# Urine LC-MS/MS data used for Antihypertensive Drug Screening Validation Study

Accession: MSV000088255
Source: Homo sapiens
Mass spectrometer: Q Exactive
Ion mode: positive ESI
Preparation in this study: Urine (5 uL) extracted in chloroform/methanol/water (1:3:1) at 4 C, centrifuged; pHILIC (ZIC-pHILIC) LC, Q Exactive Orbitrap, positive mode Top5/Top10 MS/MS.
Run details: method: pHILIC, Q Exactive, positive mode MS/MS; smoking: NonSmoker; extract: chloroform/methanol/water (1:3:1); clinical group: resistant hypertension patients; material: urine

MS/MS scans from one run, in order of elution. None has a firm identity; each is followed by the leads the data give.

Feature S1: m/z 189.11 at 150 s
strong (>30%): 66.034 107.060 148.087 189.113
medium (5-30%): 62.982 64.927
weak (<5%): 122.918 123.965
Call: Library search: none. No formula scored well. Fragments with one fitting formula: 107.060 C6H7N2+, 66.034 C4H4N+.

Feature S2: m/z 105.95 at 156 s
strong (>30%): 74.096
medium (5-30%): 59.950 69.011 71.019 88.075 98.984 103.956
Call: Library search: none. No formula scored well.

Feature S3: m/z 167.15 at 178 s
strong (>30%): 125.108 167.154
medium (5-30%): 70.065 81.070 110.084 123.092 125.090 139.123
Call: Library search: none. No formula scored well.

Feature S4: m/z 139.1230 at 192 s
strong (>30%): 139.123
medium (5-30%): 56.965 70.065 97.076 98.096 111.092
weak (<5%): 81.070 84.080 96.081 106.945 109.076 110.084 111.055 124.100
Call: Possibly a dimer of the ion at 70.065. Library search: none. No formula scored well. Fragments with one fitting formula: 111.092 C6H11N2+, 109.076 C6H9N2+, 98.096 C6H12N+, 97.076 C5H9N2+, 96.081 C6H10N+, 84.080 C5H10N+, 81.070 C6H9+, 70.065 C4H8N+. Possible markers: 70.065 (proline immonium).

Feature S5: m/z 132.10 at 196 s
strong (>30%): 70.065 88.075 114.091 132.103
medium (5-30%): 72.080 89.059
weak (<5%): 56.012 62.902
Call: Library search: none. No formula scored well. Fragments with one fitting formula: 114.091 C6H12NO+, 88.075 C4H10NO+, 72.080 C4H10N+, 70.065 C4H8N+. Possible markers: 70.065 (proline immonium).

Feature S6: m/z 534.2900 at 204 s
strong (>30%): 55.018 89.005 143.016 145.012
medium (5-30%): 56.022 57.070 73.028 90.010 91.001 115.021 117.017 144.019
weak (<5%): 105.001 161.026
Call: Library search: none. No formula scored well. Fragments with one fitting formula: 73.028 C3H5O2+, 57.070 C4H9+, 55.018 C3H3O+.

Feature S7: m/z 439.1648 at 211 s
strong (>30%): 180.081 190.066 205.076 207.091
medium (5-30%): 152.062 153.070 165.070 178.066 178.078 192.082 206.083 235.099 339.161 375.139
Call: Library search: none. No formula scored well. Fragments with one fitting formula: 165.070 C13H9+.

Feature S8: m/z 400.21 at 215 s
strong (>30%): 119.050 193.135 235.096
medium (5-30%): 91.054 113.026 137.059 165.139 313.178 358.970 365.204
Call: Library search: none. No formula scored well. Fragments with one fitting formula: 165.139 C10H17N2+, 91.054 C7H7+. Possible markers: 91.054 (benzyl or tropylium).

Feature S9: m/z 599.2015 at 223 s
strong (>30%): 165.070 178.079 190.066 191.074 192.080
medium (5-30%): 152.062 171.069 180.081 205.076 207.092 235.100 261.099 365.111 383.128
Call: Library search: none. No formula scored well. Fragments with one fitting formula: 165.070 C13H9+.

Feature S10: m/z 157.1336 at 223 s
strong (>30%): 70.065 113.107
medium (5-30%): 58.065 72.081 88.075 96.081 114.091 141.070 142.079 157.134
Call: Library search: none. No formula scored well. Fragments with one fitting formula: 113.107 C6H13N2+, 96.081 C6H10N+, 88.075 C4H10NO+, 72.081 C4H10N+, 70.065 C4H8N+, 58.065 C3H8N+. Possible markers: 70.065 (proline immonium).

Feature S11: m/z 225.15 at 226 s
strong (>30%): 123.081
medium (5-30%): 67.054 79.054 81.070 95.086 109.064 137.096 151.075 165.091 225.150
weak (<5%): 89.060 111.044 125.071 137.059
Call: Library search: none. No formula scored well. Fragments with one fitting formula: 137.096 C9H13O+, 123.081 C8H11O+, 109.064 C7H9O+, 95.086 C7H11+, 81.070 C6H9+, 79.054 C6H7+, 67.054 C5H7+.

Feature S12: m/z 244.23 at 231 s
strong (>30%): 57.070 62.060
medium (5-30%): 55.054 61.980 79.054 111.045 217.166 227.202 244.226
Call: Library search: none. No formula scored well.

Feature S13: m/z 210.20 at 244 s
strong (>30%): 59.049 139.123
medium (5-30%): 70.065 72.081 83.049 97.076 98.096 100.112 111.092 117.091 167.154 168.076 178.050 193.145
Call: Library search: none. No formula scored well.

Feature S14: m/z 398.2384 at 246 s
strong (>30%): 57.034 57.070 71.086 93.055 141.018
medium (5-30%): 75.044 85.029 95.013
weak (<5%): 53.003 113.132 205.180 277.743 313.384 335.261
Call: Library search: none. No formula scored well. Fragments with one fitting formula: 95.013 C5H3O2+, 93.055 C3H9O3+, 85.029 C4H5O2+, 75.044 C3H7O2+, 71.086 C5H11+, 57.070 C4H9+, 57.034 C3H5O+.

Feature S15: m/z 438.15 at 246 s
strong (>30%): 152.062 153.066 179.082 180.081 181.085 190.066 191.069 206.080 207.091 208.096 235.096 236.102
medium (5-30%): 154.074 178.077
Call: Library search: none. No formula scored well. Fragments with one fitting formula: 153.066 C7H9N2O2+.

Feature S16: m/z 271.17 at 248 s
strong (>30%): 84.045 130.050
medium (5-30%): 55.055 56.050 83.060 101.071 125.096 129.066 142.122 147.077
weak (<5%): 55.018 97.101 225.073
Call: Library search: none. No formula scored well. Fragments with one fitting formula: 125.096 C8H13O+, 83.060 C4H7N2+, 56.050 C3H6N+, 55.055 C4H7+.

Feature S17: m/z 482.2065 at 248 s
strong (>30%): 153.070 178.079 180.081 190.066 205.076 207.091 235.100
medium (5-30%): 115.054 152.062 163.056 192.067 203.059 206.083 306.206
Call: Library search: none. No formula scored well. Fragments with one fitting formula: 153.070 C12H9+, 115.054 C9H7+.

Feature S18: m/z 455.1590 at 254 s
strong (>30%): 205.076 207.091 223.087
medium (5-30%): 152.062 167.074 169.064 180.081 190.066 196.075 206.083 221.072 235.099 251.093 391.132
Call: Probably not a sample metabolite as such: calcium adduct ion, CaC15H33N3O8S+.

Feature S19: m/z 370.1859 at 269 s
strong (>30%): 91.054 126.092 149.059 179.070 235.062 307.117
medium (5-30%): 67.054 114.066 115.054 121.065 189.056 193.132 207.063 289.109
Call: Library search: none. No formula scored well. Fragments with one fitting formula: 126.092 C7H12NO+, 121.065 C8H9O+, 115.054 C9H7+, 114.066 C4H8N3O+, 91.054 C7H7+, 67.054 C5H7+. Possible markers: 91.054 (benzyl or tropylium).

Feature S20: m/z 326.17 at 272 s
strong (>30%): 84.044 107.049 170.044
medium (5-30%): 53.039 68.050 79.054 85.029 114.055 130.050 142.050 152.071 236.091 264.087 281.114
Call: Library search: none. No formula scored well. Fragments with one fitting formula: 152.071 C8H10NO2+, 142.050 C6H8NO3+, 130.050 C5H8NO3+, 114.055 C5H8NO2+, 107.049 C7H7O+, 85.029 C4H5O2+, 84.044 C4H6NO+, 79.054 C6H7+, 68.050 C4H6N+, 53.039 C4H5+. Possible markers: 84.044 (glutamate or glutamine fragment).

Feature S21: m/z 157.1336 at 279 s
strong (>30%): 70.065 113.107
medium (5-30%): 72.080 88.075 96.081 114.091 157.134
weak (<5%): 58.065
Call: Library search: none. No formula scored well. Fragments with one fitting formula: 113.107 C6H13N2+, 96.081 C6H10N+, 88.075 C4H10NO+, 72.080 C4H10N+, 70.065 C4H8N+. Possible markers: 70.065 (proline immonium).

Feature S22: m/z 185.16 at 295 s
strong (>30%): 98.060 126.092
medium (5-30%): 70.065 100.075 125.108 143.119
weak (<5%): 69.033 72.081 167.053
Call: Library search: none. No formula scored well.

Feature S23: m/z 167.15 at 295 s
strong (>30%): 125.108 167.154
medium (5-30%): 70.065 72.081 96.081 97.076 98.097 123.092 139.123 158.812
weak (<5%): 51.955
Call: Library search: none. No formula scored well.

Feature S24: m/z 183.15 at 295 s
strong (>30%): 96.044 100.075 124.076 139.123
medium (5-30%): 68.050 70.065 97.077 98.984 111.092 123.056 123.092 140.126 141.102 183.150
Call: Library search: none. No formula scored well. Fragments with one fitting formula: 141.102 C7H13N2O+, 139.123 C8H15N2+, 124.076 C7H10NO+, 123.092 C7H11N2+, 111.092 C6H11N2+, 100.075 C5H10NO+, 97.077 C5H9N2+, 96.044 C5H6NO+, 70.065 C4H8N+, 68.050 C4H6N+.

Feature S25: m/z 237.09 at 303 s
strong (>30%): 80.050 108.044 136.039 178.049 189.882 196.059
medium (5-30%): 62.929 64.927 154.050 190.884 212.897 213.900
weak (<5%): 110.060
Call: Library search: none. No formula scored well. Fragments with one fitting formula: 80.050 C5H6N+.

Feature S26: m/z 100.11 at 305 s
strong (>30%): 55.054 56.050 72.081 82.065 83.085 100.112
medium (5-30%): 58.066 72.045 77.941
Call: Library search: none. No formula scored well. Fragments with one fitting formula: 83.085 C6H11+.

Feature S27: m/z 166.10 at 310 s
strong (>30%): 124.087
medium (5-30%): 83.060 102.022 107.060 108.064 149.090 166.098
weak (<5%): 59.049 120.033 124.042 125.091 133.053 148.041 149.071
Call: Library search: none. No formula scored well.

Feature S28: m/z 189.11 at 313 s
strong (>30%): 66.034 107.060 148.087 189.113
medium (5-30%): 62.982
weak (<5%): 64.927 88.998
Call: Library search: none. No formula scored well. Fragments with one fitting formula: 107.060 C6H7N2+, 66.034 C4H4N+.

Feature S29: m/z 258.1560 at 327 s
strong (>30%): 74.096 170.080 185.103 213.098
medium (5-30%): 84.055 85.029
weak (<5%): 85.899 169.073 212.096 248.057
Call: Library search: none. No formula scored well. Fragments with one fitting formula: 84.055 C3H6N3+, 74.096 C4H12N+.
